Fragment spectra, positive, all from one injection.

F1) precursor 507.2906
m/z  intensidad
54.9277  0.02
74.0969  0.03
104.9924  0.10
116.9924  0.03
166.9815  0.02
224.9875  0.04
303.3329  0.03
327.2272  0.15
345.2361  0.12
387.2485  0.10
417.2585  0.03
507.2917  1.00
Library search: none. No confident formula. Losses from the precursor: C6H12O6 to 327.2272. Fragments with one fitting formula: 74.0969 C4H12N+. Elutes at 658 s.

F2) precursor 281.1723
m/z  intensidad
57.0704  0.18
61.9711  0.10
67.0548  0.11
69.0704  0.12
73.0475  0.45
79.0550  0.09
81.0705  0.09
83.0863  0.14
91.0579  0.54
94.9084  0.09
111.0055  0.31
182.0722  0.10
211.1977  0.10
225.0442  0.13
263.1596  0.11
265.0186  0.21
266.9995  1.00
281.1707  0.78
Reads as siloxane background ion. Confidence 0.95. Elutes at 652 s.

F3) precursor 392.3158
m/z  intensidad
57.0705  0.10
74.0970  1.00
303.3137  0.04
Best ion formula, uncertain: C24H42NO3+. Confidence 0.58. Elutes at 680 s.
Peak assignments: 74.0970 C4H12N+; 57.0705 C4H9+

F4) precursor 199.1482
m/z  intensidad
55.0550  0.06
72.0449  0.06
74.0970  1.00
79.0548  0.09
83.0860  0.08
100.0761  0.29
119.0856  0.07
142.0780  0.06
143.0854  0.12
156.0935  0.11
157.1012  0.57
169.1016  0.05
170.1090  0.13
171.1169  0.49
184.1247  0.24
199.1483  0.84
The ion is C15H19+. Confidence 1.00. Elutes at 679 s.
Peak assignments: 199.1483 C15H19+ precursor; 184.1247 C14H16+•; 171.1169 C13H15+ (loss of C2H4); 170.1090 C13H14+•; 169.1016 C13H13+ (loss of C2H6); 157.1012 C12H13+ (loss of C3H6); 156.0935 C12H12+•; 143.0854 C11H11+ (loss of C4H8); 119.0856 C9H11+ (loss of C6H8); 83.0860 C6H11+; 79.0548 C6H7+; 55.0550 C4H7+

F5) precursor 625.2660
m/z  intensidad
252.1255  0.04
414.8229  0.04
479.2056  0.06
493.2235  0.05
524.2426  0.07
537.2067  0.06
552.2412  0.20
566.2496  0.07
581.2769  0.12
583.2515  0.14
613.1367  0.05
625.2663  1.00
Likely formula C35H36N4O7 ([M+H]+, ion C35H37N4O7+). A better scan would help confirm this. Confidence 0.78. Elutes at 672 s.
Peak assignments: 625.2663 C35H37N4O7+ precursor; 581.2769 C34H37N4O5+ (loss of CO2); 552.2412 C34H34NO6+ (loss of CH3N3O); 537.2067 C35H27N3O3+•; 524.2426 C31H32N4O4+•; 479.2056 C26H29N3O6+•; 252.1255 C16H16N2O+•

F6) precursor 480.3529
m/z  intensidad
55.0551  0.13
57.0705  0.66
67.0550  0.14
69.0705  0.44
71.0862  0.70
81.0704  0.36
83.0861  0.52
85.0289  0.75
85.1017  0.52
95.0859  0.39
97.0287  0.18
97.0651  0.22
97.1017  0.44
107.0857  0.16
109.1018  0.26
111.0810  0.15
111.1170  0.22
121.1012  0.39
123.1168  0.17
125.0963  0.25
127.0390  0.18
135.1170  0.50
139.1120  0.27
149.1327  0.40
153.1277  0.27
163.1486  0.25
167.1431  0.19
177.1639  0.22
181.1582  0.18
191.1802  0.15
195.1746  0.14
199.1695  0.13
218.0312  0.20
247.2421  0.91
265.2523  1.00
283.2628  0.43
Likely formula C24H46O8 ([M+NH4]+, ion C24H50NO8+). Likely class: Fatty Acyls. Confidence 0.97. Elutes at 662 s.
Peak assignments: 247.2421 C18H31+; 199.1695 C12H23O2+; 195.1746 C13H23O+; 191.1802 C14H23+; 181.1582 C12H21O+; 177.1639 C13H21+; 167.1431 C11H19O+; 163.1486 C12H19+; 153.1277 C10H17O+; 149.1327 C11H17+; 139.1120 C9H15O+; 135.1170 C10H15+; 127.0390 C6H7O3+; 125.0963 C8H13O+; 123.1168 C9H15+; 121.1012 C9H13+; 111.1170 C8H15+; 111.0810 C7H11O+; 109.1018 C8H13+; 107.0857 C8H11+; 97.1017 C7H13+; 97.0651 C6H9O+; 97.0287 C5H5O2+; 95.0859 C7H11+; 85.1017 C6H13+; 85.0289 C4H5O2+; 83.0861 C6H11+; 81.0704 C6H9+; 71.0862 C5H11+; 69.0705 C5H9+; 67.0550 C5H7+; 57.0705 C4H9+; 55.0551 C4H7+

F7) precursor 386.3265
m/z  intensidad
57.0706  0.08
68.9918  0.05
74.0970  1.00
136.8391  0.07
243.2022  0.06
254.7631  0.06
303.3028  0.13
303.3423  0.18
Best ion formula, uncertain: C22H44NO4+. Another ion of the same compound would help confirm this. Confidence 0.53. Elutes at 672 s.
Peak assignments: 74.0970 C4H12N+; 57.0706 C4H9+

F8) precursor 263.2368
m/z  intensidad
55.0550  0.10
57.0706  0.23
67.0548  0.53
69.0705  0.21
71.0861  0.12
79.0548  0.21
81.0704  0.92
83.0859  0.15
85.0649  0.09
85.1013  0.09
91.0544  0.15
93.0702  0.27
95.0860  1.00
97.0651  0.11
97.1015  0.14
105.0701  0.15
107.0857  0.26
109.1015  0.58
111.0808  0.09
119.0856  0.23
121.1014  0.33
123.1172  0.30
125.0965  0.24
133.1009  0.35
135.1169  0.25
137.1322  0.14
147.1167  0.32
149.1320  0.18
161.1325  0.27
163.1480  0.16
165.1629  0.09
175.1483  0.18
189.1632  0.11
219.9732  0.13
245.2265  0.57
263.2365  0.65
The ion is C18H31O+. Likely class: Fatty Acyls. Confidence 1.00. Elutes at 657 s.
Peak assignments: 263.2365 C18H31O+ precursor; 245.2265 C18H29+ (loss of H2O); 175.1483 C13H19+ (loss of C5H12O); 163.1480 C12H19+; 161.1325 C12H17+; 149.1320 C11H17+; 147.1167 C11H15+; 137.1322 C10H17+; 135.1169 C10H15+; 133.1009 C10H13+; 125.0965 C8H13O+; 123.1172 C9H15+; 121.1014 C9H13+; 119.0856 C9H11+; 111.0808 C7H11O+; 109.1015 C8H13+; 107.0857 C8H11+; 105.0701 C8H9+; 97.1015 C7H13+; 97.0651 C6H9O+; 95.0860 C7H11+; 93.0702 C7H9+; 91.0544 C7H7+; 85.1013 C6H13+; 85.0649 C5H9O+; 83.0859 C6H11+; 81.0704 C6H9+; 79.0548 C6H7+; 71.0861 C5H11+; 69.0705 C5H9+; 67.0548 C5H7+; 57.0706 C4H9+; 55.0550 C4H7+

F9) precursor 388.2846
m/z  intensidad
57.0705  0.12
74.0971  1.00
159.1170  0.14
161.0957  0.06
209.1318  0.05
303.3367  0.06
Likely formula C24H37NO3 ([M+H]+, ion C24H38NO3+). Confidence 0.71. Elutes at 685 s.
Peak assignments: 161.0957 C11H13O+; 159.1170 C12H15+; 74.0971 C4H12N+; 57.0705 C4H9+
Candidates for C24H37NO3 [M+H]+, with the chance of each: CC(C)(C)NC(=O)C1CCC2C3CCC4=C(O)C(=O)CCC4(C)C3CCC12C (21%); other (79%)

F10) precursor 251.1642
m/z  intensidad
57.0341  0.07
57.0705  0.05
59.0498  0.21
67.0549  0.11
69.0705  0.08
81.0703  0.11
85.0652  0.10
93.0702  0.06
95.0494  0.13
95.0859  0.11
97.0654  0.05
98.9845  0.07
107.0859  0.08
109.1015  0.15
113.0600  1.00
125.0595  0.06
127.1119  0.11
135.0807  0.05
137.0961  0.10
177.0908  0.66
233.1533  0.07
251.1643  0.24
Likely formula C15H22O3 ([M+H]+, ion C15H23O3+). Confidence 0.82. Elutes at 653 s.
Peak assignments: 251.1643 C15H23O3+ precursor; 233.1533 C15H21O2+ (loss of H2O); 177.0908 C11H13O2+ (loss of C4H10O); 137.0961 C9H13O+; 135.0807 C9H11O+; 127.1119 C8H15O+; 125.0595 C7H9O2+; 113.0600 C6H9O2+; 109.1015 C8H13+; 107.0859 C8H11+; 97.0654 C6H9O+; 95.0859 C7H11+; 95.0494 C6H7O+; 93.0702 C7H9+; 85.0652 C5H9O+; 81.0703 C6H9+; 69.0705 C5H9+; 67.0549 C5H7+; 59.0498 C3H7O+; 57.0705 C4H9+; 57.0341 C3H5O+
Candidates for C15H22O3 [M+H]+, with the chance of each: Heliannuol D, Cc1cc2c(cc1O)C(C)CCC(C(C)(C)O)O2 (9%); Heliannuol A, Cc1cc2c(cc1O)C(C)CCC(O)C(C)(C)O2 (4%); Cc1c(O)ccc2c1C(C)CCC(C(C)(C)O)O2 (3%); other (84%)

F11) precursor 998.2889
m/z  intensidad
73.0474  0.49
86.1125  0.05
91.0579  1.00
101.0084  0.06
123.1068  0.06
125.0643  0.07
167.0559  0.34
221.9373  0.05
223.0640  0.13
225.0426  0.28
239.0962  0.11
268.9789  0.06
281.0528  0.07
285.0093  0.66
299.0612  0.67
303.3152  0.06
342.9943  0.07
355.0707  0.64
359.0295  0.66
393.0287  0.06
Reads as siloxane background ion. Confidence 0.95. Elutes at 657 s.

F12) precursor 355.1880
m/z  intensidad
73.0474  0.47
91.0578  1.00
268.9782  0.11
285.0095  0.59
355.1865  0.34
Reads as siloxane background ion. Confidence 0.95. Elutes at 654 s.

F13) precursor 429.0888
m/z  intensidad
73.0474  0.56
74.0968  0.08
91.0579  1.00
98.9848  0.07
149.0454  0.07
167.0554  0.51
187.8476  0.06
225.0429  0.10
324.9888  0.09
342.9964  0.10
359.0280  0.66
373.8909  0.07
Reads as siloxane background ion. Confidence 0.95. Elutes at 687 s.

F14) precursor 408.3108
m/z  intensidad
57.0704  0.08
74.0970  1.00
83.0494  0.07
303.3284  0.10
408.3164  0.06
Best ion formula, uncertain: C24H42NO4+. Confidence 0.68. Elutes at 685 s.
Peak assignments: 408.3164 C24H42NO4+ precursor; 83.0494 C5H7O+; 74.0970 C4H12N+; 57.0704 C4H9+

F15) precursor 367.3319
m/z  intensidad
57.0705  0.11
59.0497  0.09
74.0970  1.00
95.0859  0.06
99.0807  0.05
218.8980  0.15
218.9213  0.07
Best ion formula, uncertain: C22H43N2O2+. Confidence 0.74. Elutes at 677 s.
Peak assignments: 99.0807 C6H11O+; 95.0859 C7H11+; 74.0970 C4H12N+; 59.0497 C3H7O+; 57.0705 C4H9+
Candidates for C22H42N2O2 [M+H]+, with the chance of each: CCCCNC1CCC(CC2CCC(NCCC(=O)OCC)CC2)CC1 (10%); CCCCCCC1(C(N)=O)CCCCC1C(=O)N(CC(C)C)CC(C)C (4%); N',N'-diethyloctadec-9-enediamide, CCN(CC)C(=O)CCCCCCCC=CCCCCCCCC(N)=O (3%); other (83%)

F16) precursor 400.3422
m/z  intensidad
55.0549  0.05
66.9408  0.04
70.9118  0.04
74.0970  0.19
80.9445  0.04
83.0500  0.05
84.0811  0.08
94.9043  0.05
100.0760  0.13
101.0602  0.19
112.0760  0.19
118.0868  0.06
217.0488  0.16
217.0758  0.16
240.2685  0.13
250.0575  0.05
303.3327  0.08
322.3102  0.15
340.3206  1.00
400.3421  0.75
The ion is C23H46NO4+. Elutes at 651 s.

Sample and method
Organism or sample type: Synechocystis sp. PCC 6803 substr. GT-T
MS platform: Q Exactive HF
Study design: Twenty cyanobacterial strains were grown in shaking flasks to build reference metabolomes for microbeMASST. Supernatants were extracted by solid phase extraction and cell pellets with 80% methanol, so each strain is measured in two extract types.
Material: culture supernatant
Setting: shaking flask culture
Extract: solid phase extraction
Study: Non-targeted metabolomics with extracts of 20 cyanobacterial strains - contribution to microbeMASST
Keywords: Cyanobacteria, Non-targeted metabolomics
